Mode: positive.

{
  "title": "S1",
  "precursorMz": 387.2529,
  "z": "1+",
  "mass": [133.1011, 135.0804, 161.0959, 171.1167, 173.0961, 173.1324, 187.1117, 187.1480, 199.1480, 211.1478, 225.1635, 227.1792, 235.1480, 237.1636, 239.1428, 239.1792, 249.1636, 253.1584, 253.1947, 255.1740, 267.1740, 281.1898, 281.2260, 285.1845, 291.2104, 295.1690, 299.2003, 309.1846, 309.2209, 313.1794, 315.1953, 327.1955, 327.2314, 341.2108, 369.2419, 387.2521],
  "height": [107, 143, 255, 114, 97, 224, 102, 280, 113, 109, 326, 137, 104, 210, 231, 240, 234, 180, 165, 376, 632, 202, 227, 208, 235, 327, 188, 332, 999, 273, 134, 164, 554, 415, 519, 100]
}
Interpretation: The ion is C24H35O4+. RT 2406 s.

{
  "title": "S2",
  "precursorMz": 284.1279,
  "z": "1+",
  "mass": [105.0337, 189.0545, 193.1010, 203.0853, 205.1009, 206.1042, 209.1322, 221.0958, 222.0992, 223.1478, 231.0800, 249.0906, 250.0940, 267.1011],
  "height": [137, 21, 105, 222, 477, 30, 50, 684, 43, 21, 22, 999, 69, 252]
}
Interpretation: C17H18NO3+; most likely C17H14O3 as [M+NH4]+. No structure assigned. RT 2406 s.
Candidates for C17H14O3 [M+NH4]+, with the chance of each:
  microperfuranone, O=C1OC(O)C(Cc2ccccc2)=C1c1ccccc1 12%
  Ralfuranone B, O=C1OCC(c2ccccc2)=C1C(O)c1ccccc1 6%
  R-xenofuranone B, O=C1OC(Cc2ccccc2)C(c2ccccc2)=C1O 6%
  3-benzylidene-4-hydroxy-5-phenyloxolan-2-one, O=C1OC(c2ccccc2)C(O)C1=Cc1ccccc1 4%
  not listed 72%
Peak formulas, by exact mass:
  221.0958 C16H13O+ (CH5NO2 lost)
  209.1322 C16H17+ (CHNO3 lost)
  205.1009 C16H13+ (CH5NO3 lost)
  203.0853 C16H11+ (CH7NO3 lost)
  193.1010 C15H13+ (C2H5NO3 lost)
  105.0337 C7H5O+

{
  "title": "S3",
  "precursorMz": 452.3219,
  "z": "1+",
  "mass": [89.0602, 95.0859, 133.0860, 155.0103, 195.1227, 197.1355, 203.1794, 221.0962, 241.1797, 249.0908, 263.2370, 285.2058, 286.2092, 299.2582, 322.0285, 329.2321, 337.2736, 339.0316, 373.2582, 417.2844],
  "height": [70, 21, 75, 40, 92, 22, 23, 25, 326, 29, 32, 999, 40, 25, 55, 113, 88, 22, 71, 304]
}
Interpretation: Fragments with one fitting formula: 133.0860 C6H13O3+, 89.0602 C4H9O2+. Ranked ion formulas (unconfirmed): C22H46NO8+ (score 0.33, explains 55%). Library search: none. RT 2415 s.

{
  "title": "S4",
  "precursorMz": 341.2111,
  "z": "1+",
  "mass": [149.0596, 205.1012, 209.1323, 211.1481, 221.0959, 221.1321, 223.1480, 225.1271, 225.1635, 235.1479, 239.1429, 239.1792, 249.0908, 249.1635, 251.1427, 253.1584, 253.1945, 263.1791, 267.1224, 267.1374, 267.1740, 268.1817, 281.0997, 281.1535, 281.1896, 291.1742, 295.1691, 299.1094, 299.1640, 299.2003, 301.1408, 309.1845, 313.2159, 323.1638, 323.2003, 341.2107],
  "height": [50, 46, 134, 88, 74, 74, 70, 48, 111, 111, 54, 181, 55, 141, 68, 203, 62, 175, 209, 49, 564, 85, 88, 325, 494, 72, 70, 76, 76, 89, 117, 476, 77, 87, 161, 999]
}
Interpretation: The ion is C22H29O3+. RT 2415 s.

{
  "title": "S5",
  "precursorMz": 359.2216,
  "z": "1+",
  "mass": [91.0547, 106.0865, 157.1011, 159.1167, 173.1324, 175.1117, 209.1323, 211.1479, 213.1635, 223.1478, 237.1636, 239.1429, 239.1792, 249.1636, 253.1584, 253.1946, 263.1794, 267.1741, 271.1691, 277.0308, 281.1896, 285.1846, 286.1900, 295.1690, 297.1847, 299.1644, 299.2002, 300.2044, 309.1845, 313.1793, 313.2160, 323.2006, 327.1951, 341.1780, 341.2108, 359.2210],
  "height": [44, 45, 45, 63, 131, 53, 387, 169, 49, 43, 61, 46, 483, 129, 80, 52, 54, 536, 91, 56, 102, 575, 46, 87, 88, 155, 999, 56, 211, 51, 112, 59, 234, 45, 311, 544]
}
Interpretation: The ion is C22H31O4+. RT 2416 s.
Peak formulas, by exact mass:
  359.2210 precursor
  341.2108 C22H29O3+ (H2O lost)
  323.2006 C22H27O2+ (2 H2O lost)
  313.2160 C21H29O2+ (CH2O2 lost)
  299.1644 C19H23O3+ (C3H8O lost)
  297.1847 C20H25O2+ (C2H6O2 lost)
  295.1690 C20H23O2+ (C2H8O2 lost)
  285.1846 C19H25O2+ (C3H6O2 lost)
  271.1691 C18H23O2+ (C4H8O2 lost)
  267.1741 C19H23O+ (C3H8O3 lost)
  263.1794 C20H23+ (C2H8O4 lost)
  253.1584 C18H21O+
  249.1636 C19H21+
  239.1792 C18H23+
  239.1429 C17H19O+
  237.1636 C18H21+
  223.1478 C17H19+
  213.1635 C16H21+
  211.1479 C16H19+
  209.1323 C16H17+
  175.1117 C12H15O+
  173.1324 C13H17+
  159.1167 C12H15+
  157.1011 C12H13+
  91.0547 C7H7+

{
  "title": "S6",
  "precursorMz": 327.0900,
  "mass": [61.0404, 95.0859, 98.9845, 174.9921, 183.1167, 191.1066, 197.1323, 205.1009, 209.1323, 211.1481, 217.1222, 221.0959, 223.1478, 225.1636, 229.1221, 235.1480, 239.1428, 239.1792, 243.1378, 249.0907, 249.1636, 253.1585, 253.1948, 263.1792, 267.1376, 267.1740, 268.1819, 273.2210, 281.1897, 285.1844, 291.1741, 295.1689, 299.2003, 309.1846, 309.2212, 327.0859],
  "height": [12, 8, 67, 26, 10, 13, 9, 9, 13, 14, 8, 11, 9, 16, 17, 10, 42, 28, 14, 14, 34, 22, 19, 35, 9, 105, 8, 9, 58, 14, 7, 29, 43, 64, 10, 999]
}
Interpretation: Fragments with one fitting formula: 95.0859 C7H11+. No confident formula. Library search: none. RT 2420 s.

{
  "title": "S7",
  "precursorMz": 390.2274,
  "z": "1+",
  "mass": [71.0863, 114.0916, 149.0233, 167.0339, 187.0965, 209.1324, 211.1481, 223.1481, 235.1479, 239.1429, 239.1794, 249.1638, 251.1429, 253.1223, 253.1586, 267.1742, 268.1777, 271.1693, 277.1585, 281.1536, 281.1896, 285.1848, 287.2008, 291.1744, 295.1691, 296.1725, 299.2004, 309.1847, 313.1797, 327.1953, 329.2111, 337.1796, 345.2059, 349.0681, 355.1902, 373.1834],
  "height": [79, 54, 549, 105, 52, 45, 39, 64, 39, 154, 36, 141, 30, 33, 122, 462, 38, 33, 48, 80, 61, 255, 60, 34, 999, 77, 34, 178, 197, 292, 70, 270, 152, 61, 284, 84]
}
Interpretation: C22H32NO5+; most likely C22H28O5 as [M+NH4]+. No structure assigned. RT 2425 s.
Peak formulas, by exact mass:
  355.1902 C22H27O4+ (H2O + NH3 lost)
  345.2059 C21H29O4+ (CH3NO lost)
  337.1796 C22H25O3+ (2 H2O + NH3 lost)
  329.2111 C21H29O3+ (CH3NO2 lost)
  327.1953 C21H27O3+ (CH5NO2 lost)
  313.1797 C20H25O3+ (C2H7NO2 lost)
  309.1847 C21H25O2+ (CH7NO3 lost)
  295.1691 C20H23O2+ (C2H9NO3 lost)
  287.2008 C19H27O2+
  285.1848 C19H25O2+
  281.1536 C19H21O2+
  277.1585 C20H21O+
  267.1742 C19H23O+
  253.1586 C18H21O+
  249.1638 C19H21+
  239.1429 C17H19O+
  223.1481 C17H19+
  209.1324 C16H17+
  187.0965 C9H15O4+
  167.0339 C8H7O4+
  149.0233 C8H5O3+
  71.0863 C5H11+

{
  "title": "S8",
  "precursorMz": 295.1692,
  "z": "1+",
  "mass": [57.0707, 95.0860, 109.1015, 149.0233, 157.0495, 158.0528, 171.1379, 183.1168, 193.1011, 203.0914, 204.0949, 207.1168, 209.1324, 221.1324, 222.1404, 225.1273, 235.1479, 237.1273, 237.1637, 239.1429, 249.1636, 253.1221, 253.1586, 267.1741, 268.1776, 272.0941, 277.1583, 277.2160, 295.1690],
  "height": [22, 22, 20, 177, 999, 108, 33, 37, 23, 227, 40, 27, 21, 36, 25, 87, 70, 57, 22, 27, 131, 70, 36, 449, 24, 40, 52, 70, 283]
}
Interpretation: The ion is C20H23O2+. Some main peaks are unassigned, so the spectrum may be mixed. RT 2428 s.

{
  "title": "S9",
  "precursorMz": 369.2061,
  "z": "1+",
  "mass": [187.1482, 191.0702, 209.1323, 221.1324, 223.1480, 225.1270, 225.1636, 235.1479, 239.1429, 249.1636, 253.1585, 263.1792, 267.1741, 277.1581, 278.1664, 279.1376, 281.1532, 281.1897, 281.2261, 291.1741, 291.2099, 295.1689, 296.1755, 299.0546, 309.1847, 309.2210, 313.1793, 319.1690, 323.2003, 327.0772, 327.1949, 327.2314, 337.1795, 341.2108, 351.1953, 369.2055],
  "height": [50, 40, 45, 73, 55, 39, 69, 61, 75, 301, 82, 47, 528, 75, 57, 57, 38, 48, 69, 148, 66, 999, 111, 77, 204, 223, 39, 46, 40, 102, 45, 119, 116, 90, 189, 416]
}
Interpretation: The ion is C23H29O4+. RT 2432 s.
Peak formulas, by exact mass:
  369.2055 precursor
  351.1953 C23H27O3+ (H2O lost)
  341.2108 C22H29O3+ (CO lost)
  337.1795 C22H25O3+ (CH4O lost)
  323.2003 C22H27O2+ (CH2O2 lost)
  319.1690 C22H23O2+ (CH6O2 lost)
  309.1847 C21H25O2+ (C2H4O2 lost)
  291.1741 C21H23O+ (C2H6O3 lost)
  281.2261 C21H29+ (C2O4 lost)
  281.1897 C20H25O+ (C3H4O3 lost)
  267.1741 C19H23O+
  263.1792 C20H23+
  253.1585 C18H21O+
  249.1636 C19H21+
  239.1429 C17H19O+
  235.1479 C18H19+
  225.1636 C17H21+
  223.1480 C17H19+
  221.1324 C17H17+
  209.1323 C16H17+
  187.1482 C14H19+

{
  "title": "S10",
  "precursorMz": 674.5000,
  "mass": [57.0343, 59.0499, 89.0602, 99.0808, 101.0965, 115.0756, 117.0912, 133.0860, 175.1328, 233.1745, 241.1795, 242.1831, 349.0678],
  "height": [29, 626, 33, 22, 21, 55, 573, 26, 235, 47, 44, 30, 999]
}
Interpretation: Fragments with one fitting formula: 117.0912 C6H13O2+, 115.0756 C6H11O2+, 59.0499 C3H7O+. No confident formula. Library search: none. RT 2435 s.

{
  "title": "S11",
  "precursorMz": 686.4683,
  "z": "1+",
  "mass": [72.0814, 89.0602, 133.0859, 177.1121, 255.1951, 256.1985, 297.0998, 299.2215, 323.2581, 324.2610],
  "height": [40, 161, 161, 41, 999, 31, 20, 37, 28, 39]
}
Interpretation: C33H68NO13+; most likely C33H64O13 as [M+NH4]+. No structure assigned. RT 2441 s.

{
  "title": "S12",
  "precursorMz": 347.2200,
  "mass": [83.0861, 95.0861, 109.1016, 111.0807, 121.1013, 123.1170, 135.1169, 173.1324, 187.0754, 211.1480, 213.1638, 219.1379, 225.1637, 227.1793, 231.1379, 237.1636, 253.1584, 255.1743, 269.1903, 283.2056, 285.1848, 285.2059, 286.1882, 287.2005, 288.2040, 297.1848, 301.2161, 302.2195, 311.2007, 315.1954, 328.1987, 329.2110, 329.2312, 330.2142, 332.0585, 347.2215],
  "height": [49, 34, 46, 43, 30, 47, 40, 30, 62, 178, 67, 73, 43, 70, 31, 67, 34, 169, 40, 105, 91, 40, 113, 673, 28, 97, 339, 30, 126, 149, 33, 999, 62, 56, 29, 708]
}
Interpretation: C21H31O4+; most likely C21H30O4 as [M+H]+. No structure assigned. RT 2441 s.
Peak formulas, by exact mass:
  347.2215 precursor
  329.2110 C21H29O3+ (H2O lost)
  315.1954 C20H27O3+ (CH4O lost)
  311.2007 C21H27O2+ (2 H2O lost)
  301.2161 C20H29O2+ (CH2O2 lost)
  297.1848 C20H25O2+ (CH6O2 lost)
  287.2005 C19H27O2+ (C2H4O2 lost)
  285.1848 C19H25O2+ (C2H6O2 lost)
  283.2056 C20H27O+ (CH2O2 + H2O lost)
  269.1903 C19H25O+ (C2H6O3 lost)
  255.1743 C18H23O+ (C3H8O3 lost)
  237.1636 C18H21+
  227.1793 C17H23+
  225.1637 C17H21+
  219.1379 C14H19O2+
  213.1638 C16H21+
  211.1480 C16H19+
  187.0754 C12H11O2+
  135.1169 C10H15+
  123.1170 C9H15+
  111.0807 C7H11O+
  109.1016 C8H13+
  83.0861 C6H11+

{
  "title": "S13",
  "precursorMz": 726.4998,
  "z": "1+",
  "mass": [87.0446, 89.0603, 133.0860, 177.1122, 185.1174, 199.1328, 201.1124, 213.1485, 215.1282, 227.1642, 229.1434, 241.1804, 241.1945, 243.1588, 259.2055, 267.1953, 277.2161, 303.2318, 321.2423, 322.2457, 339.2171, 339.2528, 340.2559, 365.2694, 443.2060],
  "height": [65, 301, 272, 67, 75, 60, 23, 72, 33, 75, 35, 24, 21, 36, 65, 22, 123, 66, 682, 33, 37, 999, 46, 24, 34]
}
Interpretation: C36H72NO13+; most likely C36H68O13 as [M+NH4]+. No structure assigned. RT 2442 s.
Peak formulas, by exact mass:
  339.2528 C20H35O4+
  321.2423 C20H33O3+
  303.2318 C20H31O2+
  277.2161 C18H29O2+
  259.2055 C18H27O+
  227.1642 C13H23O3+
  213.1485 C12H21O3+
  199.1328 C11H19O3+
  185.1174 C10H17O3+
  177.1122 C8H17O4+
  133.0860 C6H13O3+
  89.0603 C4H9O2+
  87.0446 C4H7O2+

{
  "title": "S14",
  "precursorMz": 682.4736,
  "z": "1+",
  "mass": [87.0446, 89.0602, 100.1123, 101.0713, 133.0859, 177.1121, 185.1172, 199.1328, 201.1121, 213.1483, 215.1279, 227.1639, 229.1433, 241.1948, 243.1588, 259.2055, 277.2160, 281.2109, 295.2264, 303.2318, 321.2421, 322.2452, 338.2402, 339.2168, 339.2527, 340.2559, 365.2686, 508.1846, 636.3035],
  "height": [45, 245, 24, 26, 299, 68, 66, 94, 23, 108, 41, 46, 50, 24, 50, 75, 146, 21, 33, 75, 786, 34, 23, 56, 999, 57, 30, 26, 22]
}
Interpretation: C34H68NO12+; most likely C34H64O12 as [M+NH4]+. No structure assigned. RT 2442 s.
Peak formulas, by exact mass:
  339.2527 C20H35O4+
  339.2168 C19H31O5+
  321.2421 C20H33O3+
  303.2318 C20H31O2+
  277.2160 C18H29O2+
  259.2055 C18H27O+
  243.1588 C13H23O4+
  229.1433 C12H21O4+
  227.1639 C13H23O3+
  215.1279 C11H19O4+
  213.1483 C12H21O3+
  199.1328 C11H19O3+
  185.1172 C10H17O3+
  177.1121 C8H17O4+
  133.0859 C6H13O3+
  89.0602 C4H9O2+
  87.0446 C4H7O2+

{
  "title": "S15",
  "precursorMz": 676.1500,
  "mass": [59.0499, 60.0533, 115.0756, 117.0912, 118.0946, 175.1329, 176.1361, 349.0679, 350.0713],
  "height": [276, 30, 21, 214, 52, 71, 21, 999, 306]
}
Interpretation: Fragments with one fitting formula: 117.0912 C6H13O2+, 59.0499 C3H7O+. No confident formula. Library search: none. RT 2443 s.

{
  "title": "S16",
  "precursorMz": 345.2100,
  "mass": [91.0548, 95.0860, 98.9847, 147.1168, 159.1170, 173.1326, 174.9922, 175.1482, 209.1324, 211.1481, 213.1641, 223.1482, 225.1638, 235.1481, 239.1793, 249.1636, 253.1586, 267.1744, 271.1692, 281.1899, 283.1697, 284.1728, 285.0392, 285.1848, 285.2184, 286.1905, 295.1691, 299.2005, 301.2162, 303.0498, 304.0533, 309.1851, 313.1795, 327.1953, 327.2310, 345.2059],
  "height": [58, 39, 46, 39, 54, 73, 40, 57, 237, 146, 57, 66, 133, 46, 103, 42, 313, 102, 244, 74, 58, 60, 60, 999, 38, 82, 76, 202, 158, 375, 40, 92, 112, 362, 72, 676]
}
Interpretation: Fragments with one fitting formula: 173.1326 C13H17+, 159.1170 C12H15+, 91.0548 C7H7+. No confident formula. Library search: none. RT 2444 s.

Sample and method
Organism or sample type: Aspergillus nidulans
Instrument: Q Exactive
Preparation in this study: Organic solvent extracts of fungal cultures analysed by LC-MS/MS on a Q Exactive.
Strain: FGSC A4
Genotype: wild type
Extract: organic solvent extract
Title: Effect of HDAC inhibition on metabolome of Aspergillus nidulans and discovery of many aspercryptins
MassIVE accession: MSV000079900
